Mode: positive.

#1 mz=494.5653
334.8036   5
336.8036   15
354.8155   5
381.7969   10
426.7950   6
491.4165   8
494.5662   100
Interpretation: Ion formula probably C34H72N+. A better scan would help confirm this. Observed at 9.5 min.

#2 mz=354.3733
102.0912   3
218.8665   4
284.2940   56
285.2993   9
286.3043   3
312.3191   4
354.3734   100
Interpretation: Likely formula C23H47NO ([M+H]+, ion C23H48NO+). Confidence 0.99. Observed at 9.6 min.
Peak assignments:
m/z 102.0912 C5H12NO+
m/z 284.2940 C18H38NO+ (loss of C5H10)
m/z 354.3734 precursor
Candidates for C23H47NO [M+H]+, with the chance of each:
amylamine-C18:0, CCCCCCCCCCCCCCCCCC(=O)NCCCCC: 30%
N-(3-methylbutyl)octadecanamide, CCCCCCCCCCCCCCCCCC(=O)NCCC(C)C: 14%
CCCCCNC(=O)CCCCCCCCCCCCCCC(C)C (in silico): 5%
CCCCCCCCCCCCCCCCCC(=O)NCC(C)CC (in silico): 4%
other: 47%

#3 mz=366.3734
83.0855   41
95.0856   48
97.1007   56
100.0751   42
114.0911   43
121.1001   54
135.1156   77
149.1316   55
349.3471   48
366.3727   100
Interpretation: Tentatively the lipid FA 24:1 amide (C24H47NO, [M+H]+). Confidence 0.54. Observed at 9.8 min.
Peak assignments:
m/z 83.0855 C6H11+
m/z 95.0856 C7H11+
m/z 97.1007 C7H13+
m/z 100.0751 C5H10NO+
m/z 114.0911 C6H12NO+
m/z 121.1001 C9H13+
m/z 135.1156 C10H15+
m/z 149.1316 C11H17+
m/z 366.3727 precursor

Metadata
Sample origin: Mus musculus
Acquired on: impact
Run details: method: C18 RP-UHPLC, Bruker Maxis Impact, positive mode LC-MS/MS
